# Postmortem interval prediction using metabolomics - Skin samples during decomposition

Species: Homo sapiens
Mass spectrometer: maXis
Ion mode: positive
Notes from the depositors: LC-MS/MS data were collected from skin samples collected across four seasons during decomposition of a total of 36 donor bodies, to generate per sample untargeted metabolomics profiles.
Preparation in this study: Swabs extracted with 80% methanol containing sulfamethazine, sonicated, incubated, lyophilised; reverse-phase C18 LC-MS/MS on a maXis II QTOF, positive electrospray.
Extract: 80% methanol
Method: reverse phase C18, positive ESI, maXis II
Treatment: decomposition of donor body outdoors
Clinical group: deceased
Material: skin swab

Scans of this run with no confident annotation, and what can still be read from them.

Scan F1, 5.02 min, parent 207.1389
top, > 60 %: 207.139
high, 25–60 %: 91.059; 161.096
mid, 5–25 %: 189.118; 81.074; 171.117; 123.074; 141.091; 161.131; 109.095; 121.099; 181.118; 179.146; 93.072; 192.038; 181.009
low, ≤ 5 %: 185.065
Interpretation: Tentative composition C13H19O2+. A better scan would help confirm this.

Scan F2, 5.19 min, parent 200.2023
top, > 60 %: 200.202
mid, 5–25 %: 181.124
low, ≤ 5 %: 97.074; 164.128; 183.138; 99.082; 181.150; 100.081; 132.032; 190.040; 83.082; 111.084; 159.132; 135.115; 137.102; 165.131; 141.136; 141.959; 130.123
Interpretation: Tentative composition C12H26NO+. A better scan would help confirm this.

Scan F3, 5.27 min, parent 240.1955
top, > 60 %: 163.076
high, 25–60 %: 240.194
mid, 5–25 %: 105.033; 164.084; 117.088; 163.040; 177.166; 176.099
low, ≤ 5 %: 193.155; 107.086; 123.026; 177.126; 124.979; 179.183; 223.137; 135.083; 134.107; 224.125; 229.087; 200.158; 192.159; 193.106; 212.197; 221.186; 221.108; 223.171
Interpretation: Tentative composition C14H26NO2+. This ion alone may not settle the call. Much of the strong signal is not assigned to this ion.

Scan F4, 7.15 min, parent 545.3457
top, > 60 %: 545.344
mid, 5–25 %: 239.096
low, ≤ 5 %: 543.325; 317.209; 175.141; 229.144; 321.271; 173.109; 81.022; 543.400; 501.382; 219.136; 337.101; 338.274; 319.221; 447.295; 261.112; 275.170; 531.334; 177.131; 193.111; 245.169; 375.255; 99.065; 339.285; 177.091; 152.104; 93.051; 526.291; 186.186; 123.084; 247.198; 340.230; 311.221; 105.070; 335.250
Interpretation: By mass alone: 105.070 C8H9+, 99.065 C3H7N4+.

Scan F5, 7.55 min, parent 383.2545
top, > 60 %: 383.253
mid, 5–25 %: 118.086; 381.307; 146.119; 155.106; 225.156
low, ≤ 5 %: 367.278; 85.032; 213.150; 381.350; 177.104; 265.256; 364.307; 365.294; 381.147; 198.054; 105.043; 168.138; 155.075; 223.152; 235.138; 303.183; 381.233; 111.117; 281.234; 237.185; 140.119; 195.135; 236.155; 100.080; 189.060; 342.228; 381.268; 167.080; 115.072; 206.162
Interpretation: By mass alone: 118.086 C5H12NO2+, 111.117 C8H15+.

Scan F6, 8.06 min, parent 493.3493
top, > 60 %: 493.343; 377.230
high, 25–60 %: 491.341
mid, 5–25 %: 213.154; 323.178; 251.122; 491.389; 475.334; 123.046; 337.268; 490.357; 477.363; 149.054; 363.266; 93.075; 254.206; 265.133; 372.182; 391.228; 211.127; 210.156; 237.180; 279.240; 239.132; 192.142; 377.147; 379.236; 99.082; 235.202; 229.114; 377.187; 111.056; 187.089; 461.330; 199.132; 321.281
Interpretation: By mass alone: 111.056 C5H7N2O+, 99.082 C6H11O+.

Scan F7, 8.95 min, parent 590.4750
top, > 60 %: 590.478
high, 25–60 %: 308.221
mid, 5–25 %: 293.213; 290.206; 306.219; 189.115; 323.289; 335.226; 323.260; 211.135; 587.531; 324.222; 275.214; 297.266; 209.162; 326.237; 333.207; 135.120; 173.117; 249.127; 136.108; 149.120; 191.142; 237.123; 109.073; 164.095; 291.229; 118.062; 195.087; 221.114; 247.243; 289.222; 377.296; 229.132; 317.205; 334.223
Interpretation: Tentative composition C36H64NO5+.
Peak formulas, by exact mass: 173.117 C9H17O3+ | 191.142 C13H19O+ | 247.243 C18H31+ | 249.127 C18H17O+ | 291.229 C19H31O2+ | 293.213 C18H29O3+ | 308.221 C18H30NO3+ | 323.260 C20H35O3+ | 333.207 C20H29O4+ | 590.478 C36H64NO5+ precursor

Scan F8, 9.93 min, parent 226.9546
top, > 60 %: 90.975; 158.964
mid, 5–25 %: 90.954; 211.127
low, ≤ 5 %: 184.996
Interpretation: Reads as inorganic or metal-containing ion.
